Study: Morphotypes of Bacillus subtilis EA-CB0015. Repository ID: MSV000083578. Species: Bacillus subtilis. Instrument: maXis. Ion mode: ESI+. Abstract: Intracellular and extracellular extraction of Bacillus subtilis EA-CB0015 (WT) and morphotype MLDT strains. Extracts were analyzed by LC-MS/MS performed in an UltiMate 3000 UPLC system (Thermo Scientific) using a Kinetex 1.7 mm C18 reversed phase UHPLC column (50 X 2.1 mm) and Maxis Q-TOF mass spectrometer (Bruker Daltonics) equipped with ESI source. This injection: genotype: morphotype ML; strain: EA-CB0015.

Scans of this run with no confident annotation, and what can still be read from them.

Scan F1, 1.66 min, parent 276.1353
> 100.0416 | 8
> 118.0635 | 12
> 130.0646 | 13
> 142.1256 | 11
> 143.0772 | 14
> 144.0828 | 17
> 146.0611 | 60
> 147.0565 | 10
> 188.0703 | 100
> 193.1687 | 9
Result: Tentative composition C14H18N3O3+. Class: Carboxylic acids and derivatives.
Possible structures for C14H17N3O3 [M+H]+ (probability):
  Alanyl-tryptophan, CC(N)C(=O)NC(Cc1c[nH]c2ccccc12)C(=O)O 43%
  other 57%
Annotated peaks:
  m/z 188.0703 C11H10NO2+
  m/z 147.0565 C8H7N2O+
  m/z 146.0611 C9H8NO+
  m/z 130.0646 C9H8N+

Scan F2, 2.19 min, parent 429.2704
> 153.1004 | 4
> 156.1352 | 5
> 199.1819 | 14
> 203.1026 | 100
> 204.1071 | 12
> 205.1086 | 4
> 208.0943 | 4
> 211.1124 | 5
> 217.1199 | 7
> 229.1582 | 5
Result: Likely formula C20H36N4O6 ([M+H]+, ion C20H37N4O6+). Class: Polypeptides. A better scan would help confirm this.
Annotated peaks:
  m/z 229.1582 C16H21O+
  m/z 217.1199 C9H17N2O4+
  m/z 211.1124 C15H15O+
  m/z 208.0943 C6H14N3O5+
  m/z 203.1026 C8H15N2O4+
  m/z 199.1819 C11H23N2O+

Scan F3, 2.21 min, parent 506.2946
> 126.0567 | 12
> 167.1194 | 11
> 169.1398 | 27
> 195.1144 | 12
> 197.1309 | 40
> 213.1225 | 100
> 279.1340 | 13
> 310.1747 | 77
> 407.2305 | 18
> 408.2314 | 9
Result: Likely formula C25H39N5O6 ([M+H]+, ion C25H40N5O6+). Class: Polypeptides. A better scan would help confirm this.
Possible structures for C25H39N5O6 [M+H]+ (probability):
  CC(C)C(N)C(=O)N1CCCC1C(=O)N1CCCC1C(=O)N1CCCC1C(=O)N1CCCC1C(=O)O (in silico) 18%
  other 82%
Annotated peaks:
  m/z 408.2314 C24H30N3O3+
  m/z 407.2305 C20H31N4O5+
  m/z 279.1340 C14H19N2O4+
  m/z 195.1144 C10H15N2O2+
  m/z 167.1194 C9H15N2O+
  m/z 126.0567 C6H8NO2+

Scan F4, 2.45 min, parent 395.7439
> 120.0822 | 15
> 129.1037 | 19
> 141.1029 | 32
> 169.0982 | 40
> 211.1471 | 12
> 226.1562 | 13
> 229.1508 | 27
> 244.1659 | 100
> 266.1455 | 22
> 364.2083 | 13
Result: By mass alone: 129.1037 C6H13N2O+, 120.0822 C8H10N+. Often a marker: 120.0822 (phenylalanine immonium); isomers are possible.

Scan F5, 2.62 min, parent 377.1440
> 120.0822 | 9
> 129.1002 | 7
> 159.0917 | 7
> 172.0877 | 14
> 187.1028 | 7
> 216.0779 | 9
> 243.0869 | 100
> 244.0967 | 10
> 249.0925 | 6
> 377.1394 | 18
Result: Tentatively Riboflavin, Cc1cc2nc3c(=O)[nH]c(=O)nc-3n(CC(O)C(O)C(O)CO)c2cc1C (C17H20N4O6, [M+H]+). Class: Pteridines and derivatives. A better scan would help confirm this.
Possible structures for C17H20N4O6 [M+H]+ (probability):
  Riboflavin, Cc1cc2nc3c(=O)[nH]c(=O)nc-3n(CC(O)C(O)C(O)CO)c2cc1C 56%
  Cc1cc2nc(-c3nnco3)c(=O)n(CC(O)C(O)C(O)CO)c2cc1C 8%
  Cc1cccc2c1nc1c(=O)n(C)c(=O)nc-1n2CC(O)C(O)C(O)CO 6%
  Cc1cc2nc3[nH]c(=O)n(CC(O)C(O)C(O)CO)c(=O)c3nc2cc1C 5%
  other 25%
Annotated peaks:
  m/z 244.0967 C14H14NO3+
  m/z 216.0779 C11H10N3O2+
  m/z 172.0877 C10H10N3+
  m/z 159.0917 C10H11N2+
  m/z 120.0822 C8H10N+

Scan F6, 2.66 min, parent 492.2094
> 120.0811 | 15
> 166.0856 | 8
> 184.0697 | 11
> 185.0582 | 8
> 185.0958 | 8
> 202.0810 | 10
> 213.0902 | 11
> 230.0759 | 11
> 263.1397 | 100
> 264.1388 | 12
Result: By mass alone: 120.0811 C8H10N+. Often a marker: 120.0811 (phenylalanine immonium); isomers are possible.

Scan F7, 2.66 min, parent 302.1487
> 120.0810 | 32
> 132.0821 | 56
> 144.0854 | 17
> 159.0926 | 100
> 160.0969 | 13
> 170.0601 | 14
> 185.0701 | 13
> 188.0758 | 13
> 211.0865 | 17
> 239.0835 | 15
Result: Likely formula C16H19N3O3 ([M+H]+, ion C16H20N3O3+).
Possible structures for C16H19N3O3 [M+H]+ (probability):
  trp-pro, NC(Cc1c[nH]c2ccccc12)C(=O)N1CCCC1C(=O)O 22%
  prolyltryptophan, O=C(O)C(Cc1c[nH]c2ccccc12)NC(=O)C1CCCN1 5%
  other 73%
Annotated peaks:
  m/z 239.0835 C14H11N2O2+
  m/z 211.0865 C13H11N2O+
  m/z 185.0701 C11H9N2O+
  m/z 170.0601 C11H8NO+
  m/z 159.0926 C10H11N2+
  m/z 132.0821 C9H10N+
  m/z 120.0810 C8H10N+

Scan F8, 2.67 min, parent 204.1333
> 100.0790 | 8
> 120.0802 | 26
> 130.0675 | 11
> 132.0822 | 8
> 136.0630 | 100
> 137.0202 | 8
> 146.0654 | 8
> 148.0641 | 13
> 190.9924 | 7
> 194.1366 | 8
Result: Not annotated.
